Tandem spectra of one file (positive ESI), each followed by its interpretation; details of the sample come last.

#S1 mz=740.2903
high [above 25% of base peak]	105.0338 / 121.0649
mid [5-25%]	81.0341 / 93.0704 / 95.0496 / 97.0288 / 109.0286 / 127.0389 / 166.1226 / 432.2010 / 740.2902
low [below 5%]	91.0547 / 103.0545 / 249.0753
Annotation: Ion C38H46NO14+, likely [M+H]+ of C38H45NO14; structure open. (p = 0.79). Collision energy 27.5.
Peaks:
m/z 740.2902 C38H46NO14+ precursor
m/z 432.2010 C23H30NO7+
m/z 249.0753 C13H13O5+
m/z 166.1226 C10H16NO+
m/z 127.0389 C6H7O3+
m/z 121.0649 C8H9O+
m/z 109.0286 C6H5O2+
m/z 105.0338 C7H5O+
m/z 103.0545 C8H7+
m/z 97.0288 C5H5O2+
m/z 95.0496 C6H7O+
m/z 93.0704 C7H9+
m/z 91.0547 C7H7+
m/z 81.0341 C5H5O+

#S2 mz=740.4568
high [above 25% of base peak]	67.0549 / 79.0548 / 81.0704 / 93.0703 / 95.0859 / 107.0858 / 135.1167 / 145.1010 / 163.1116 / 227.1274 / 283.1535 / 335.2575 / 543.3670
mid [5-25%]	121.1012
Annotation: Ion formula probably C39H66NO12+. (p = 0.64). Collision energy 27.5.
Peaks:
m/z 543.3670 C33H51O6+
m/z 335.2575 C21H35O3+
m/z 283.1535 C15H23O5+
m/z 227.1274 C12H19O4+
m/z 163.1116 C11H15O+
m/z 145.1010 C11H13+
m/z 135.1167 C10H15+
m/z 121.1012 C9H13+
m/z 107.0858 C8H11+
m/z 95.0859 C7H11+
m/z 93.0703 C7H9+
m/z 81.0704 C6H9+
m/z 79.0548 C6H7+
m/z 67.0549 C5H7+

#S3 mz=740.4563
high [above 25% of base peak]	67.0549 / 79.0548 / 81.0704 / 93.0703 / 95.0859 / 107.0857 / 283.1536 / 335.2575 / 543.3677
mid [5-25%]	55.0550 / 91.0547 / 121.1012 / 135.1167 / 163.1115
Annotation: Ion formula probably C39H66NO12+. (p = 0.64). Collision energy 27.5.
Peaks:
m/z 543.3677 C33H51O6+
m/z 335.2575 C21H35O3+
m/z 283.1536 C15H23O5+
m/z 163.1115 C11H15O+
m/z 135.1167 C10H15+
m/z 121.1012 C9H13+
m/z 107.0857 C8H11+
m/z 95.0859 C7H11+
m/z 93.0703 C7H9+
m/z 91.0547 C7H7+
m/z 81.0704 C6H9+
m/z 79.0548 C6H7+
m/z 67.0549 C5H7+
m/z 55.0550 C4H7+

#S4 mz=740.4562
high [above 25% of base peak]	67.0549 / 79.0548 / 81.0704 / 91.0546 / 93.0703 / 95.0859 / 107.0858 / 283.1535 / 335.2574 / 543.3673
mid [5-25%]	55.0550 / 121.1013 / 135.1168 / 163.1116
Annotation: Ion formula probably C39H66NO12+. (p = 0.64). Collision energy 27.5.
Peaks:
m/z 543.3673 C33H51O6+
m/z 335.2574 C21H35O3+
m/z 283.1535 C15H23O5+
m/z 163.1116 C11H15O+
m/z 135.1168 C10H15+
m/z 121.1013 C9H13+
m/z 107.0858 C8H11+
m/z 95.0859 C7H11+
m/z 93.0703 C7H9+
m/z 91.0546 C7H7+
m/z 81.0704 C6H9+
m/z 79.0548 C6H7+
m/z 67.0549 C5H7+
m/z 55.0550 C4H7+

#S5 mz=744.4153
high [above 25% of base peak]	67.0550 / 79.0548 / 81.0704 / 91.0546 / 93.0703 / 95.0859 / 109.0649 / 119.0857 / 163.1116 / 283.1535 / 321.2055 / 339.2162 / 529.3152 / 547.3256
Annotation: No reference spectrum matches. Ranked ion formulas (unconfirmed): C37H62NO14+ (89% of fragment height). The first would be C37H58O14 as [M+NH4]+. Assuming C37H62NO14+: fragment formulas: 547.3256 C31H47O8+, 339.2162 C19H31O5+, 321.2055 C19H29O4+, 283.1535 C15H23O5+, 163.1116 C11H15O+, 119.0857 C9H11+, 109.0649 C7H9O+, 95.0859 C7H11+, 93.0703 C7H9+, 91.0546 C7H7+, 81.0704 C6H9+, 79.0548 C6H7+, 67.0550 C5H7+. Collision energy 27.5.

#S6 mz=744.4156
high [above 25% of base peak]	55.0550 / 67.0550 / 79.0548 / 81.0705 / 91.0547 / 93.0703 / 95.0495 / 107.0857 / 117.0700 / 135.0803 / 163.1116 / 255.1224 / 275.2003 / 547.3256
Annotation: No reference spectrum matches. Ranked ion formulas (unconfirmed): C37H62NO14+ (91% of fragment height). The first would be C37H58O14 as [M+NH4]+. Assuming C37H62NO14+: fragments: 547.3256 C31H47O8+, 275.2003 C18H27O2+, 255.1224 C13H19O5+, 163.1116 C11H15O+, 135.0803 C9H11O+, 117.0700 C9H9+, 107.0857 C8H11+, 95.0495 C6H7O+, 93.0703 C7H9+, 91.0547 C7H7+, 81.0705 C6H9+, 79.0548 C6H7+, 67.0550 C5H7+, 55.0550 C4H7+. Collision energy 27.5.

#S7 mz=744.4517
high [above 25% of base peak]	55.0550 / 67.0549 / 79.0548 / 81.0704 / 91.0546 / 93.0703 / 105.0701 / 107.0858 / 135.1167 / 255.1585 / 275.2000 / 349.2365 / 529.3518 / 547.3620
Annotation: Ion formula probably C38H66NO13+. (p = 0.56). Collision energy 27.5.
Peaks:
m/z 547.3620 C32H51O7+
m/z 349.2365 C21H33O4+
m/z 275.2000 C18H27O2+
m/z 255.1585 C14H23O4+
m/z 135.1167 C10H15+
m/z 107.0858 C8H11+
m/z 105.0701 C8H9+
m/z 93.0703 C7H9+
m/z 91.0546 C7H7+
m/z 81.0704 C6H9+
m/z 79.0548 C6H7+
m/z 67.0549 C5H7+
m/z 55.0550 C4H7+

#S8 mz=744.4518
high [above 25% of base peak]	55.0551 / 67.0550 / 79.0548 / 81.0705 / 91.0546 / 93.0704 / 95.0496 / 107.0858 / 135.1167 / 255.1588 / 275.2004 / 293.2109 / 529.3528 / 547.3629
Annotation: Ion formula probably C38H66NO13+. (p = 0.56). Collision energy 27.5.
Peaks:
m/z 547.3629 C32H51O7+
m/z 293.2109 C18H29O3+
m/z 275.2004 C18H27O2+
m/z 255.1588 C14H23O4+
m/z 135.1167 C10H15+
m/z 107.0858 C8H11+
m/z 95.0496 C6H7O+
m/z 93.0704 C7H9+
m/z 91.0546 C7H7+
m/z 81.0705 C6H9+
m/z 79.0548 C6H7+
m/z 67.0550 C5H7+
m/z 55.0551 C4H7+

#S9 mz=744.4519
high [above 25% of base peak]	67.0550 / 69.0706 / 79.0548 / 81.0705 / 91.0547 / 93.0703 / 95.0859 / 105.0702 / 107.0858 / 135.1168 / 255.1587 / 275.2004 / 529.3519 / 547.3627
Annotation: Ion formula probably C38H66NO13+. (p = 0.56). Collision energy 27.5.
Peaks:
m/z 547.3627 C32H51O7+
m/z 275.2004 C18H27O2+
m/z 255.1587 C14H23O4+
m/z 135.1168 C10H15+
m/z 107.0858 C8H11+
m/z 105.0702 C8H9+
m/z 95.0859 C7H11+
m/z 93.0703 C7H9+
m/z 91.0547 C7H7+
m/z 81.0705 C6H9+
m/z 79.0548 C6H7+
m/z 69.0706 C5H9+
m/z 67.0550 C5H7+

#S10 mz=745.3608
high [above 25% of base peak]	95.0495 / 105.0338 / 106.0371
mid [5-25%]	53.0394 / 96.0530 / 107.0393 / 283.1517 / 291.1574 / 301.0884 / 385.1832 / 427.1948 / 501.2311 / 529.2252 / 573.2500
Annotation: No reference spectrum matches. No formula scored well. By mass alone: 95.0495 C6H7O+. Collision energy 27.5.

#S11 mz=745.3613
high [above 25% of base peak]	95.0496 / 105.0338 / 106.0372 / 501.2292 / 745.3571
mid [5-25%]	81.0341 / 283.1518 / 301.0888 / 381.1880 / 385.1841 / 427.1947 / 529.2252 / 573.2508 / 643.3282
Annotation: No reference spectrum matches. No formula scored well. By mass alone: 95.0496 C6H7O+, 81.0341 C5H5O+. Collision energy 27.5.

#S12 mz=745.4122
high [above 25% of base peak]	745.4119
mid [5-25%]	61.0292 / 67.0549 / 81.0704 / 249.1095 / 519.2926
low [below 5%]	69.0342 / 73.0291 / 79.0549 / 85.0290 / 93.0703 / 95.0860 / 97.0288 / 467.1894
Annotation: Ion C39H62NaO12+, likely [M+Na]+ of C39H62O12; structure open. (p = 0.78). Collision energy 27.5.
Peaks:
m/z 745.4119 C39H62NaO12+ precursor
m/z 519.2926 C27H44NaO8+
m/z 467.1894 C21H32NaO10+
m/z 249.1095 C12H18NaO4+
m/z 97.0288 C5H5O2+
m/z 95.0860 C7H11+
m/z 93.0703 C7H9+
m/z 85.0290 C4H5O2+
m/z 81.0704 C6H9+
m/z 79.0549 C6H7+
m/z 73.0291 C3H5O2+
m/z 69.0342 C4H5O+
m/z 67.0549 C5H7+
m/z 61.0292 C2H5O2+

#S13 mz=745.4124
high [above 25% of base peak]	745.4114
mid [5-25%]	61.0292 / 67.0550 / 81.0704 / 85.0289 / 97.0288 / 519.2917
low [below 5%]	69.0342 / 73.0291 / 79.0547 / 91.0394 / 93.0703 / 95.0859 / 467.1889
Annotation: Ion C39H62NaO12+, likely [M+Na]+ of C39H62O12; structure open. (p = 0.77). Collision energy 27.5.
Peaks:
m/z 745.4114 C39H62NaO12+ precursor
m/z 519.2917 C27H44NaO8+
m/z 467.1889 C21H32NaO10+
m/z 97.0288 C5H5O2+
m/z 95.0859 C7H11+
m/z 93.0703 C7H9+
m/z 91.0394 C3H7O3+
m/z 85.0289 C4H5O2+
m/z 81.0704 C6H9+
m/z 79.0547 C6H7+
m/z 73.0291 C3H5O2+
m/z 69.0342 C4H5O+
m/z 67.0550 C5H7+
m/z 61.0292 C2H5O2+

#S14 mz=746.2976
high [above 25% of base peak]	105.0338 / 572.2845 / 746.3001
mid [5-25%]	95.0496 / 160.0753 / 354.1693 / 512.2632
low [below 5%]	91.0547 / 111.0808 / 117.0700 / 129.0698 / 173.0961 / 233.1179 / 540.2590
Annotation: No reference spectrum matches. Ranked ion formulas (unconfirmed): C30H53NO18P+ (100% of fragment height). By mass alone: 95.0496 C6H7O+. Collision energy 27.5.

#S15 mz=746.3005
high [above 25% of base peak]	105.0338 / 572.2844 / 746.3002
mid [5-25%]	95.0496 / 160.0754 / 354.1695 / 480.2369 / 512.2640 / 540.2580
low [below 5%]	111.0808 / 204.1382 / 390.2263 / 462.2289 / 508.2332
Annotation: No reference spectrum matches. Ranked ion formulas (unconfirmed): C37H48NO15+ (100% of fragment height). By mass alone: 95.0496 C6H7O+. Collision energy 27.5.

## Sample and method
Organism listed for the study: Aconitum carmichaelii
MS platform: Q Exactive
Dataset: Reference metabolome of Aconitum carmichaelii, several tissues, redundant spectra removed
